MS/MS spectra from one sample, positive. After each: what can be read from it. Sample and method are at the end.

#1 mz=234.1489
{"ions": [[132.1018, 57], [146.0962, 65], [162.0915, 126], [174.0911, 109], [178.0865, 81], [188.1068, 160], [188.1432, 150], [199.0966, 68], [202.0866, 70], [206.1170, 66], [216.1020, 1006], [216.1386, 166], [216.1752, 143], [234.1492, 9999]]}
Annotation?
Ion formula C14H20NO2+; adduct and structure open. tR 3.4 min.

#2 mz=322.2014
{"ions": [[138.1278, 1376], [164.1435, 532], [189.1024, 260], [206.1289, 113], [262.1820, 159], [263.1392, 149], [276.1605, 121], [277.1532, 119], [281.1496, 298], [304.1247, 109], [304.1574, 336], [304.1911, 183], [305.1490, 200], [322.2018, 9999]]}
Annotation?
Tentative composition C18H28NO4+. This scan alone may not settle the call. Estimated probability 0.80. tR 3.4 min.
Assigned peaks: 138.1278 C9H16N+ loss of C9H12O4; 164.1435 C11H18N+ loss of C7H10O4; 276.1605 C16H22NO3+ loss of C2H6O; 304.1911 C18H26NO3+ loss of H2O; 322.2018 precursor

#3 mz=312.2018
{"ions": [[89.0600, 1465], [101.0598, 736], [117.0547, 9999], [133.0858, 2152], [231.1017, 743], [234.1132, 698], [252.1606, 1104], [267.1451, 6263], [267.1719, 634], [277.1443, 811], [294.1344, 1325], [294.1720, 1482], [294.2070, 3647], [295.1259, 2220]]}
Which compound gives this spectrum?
Ion formula C13H30NO7+; adduct and structure open. This scan alone may not settle the call. tR 3.4 min.

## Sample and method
Source given for the study: environmental samples
Acquired on: Q Exactive
Method: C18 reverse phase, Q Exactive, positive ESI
Extract: solid phase extraction (PPL), methanol
Material: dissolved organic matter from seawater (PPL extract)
Title: Lab ETNP 2017 and 2018
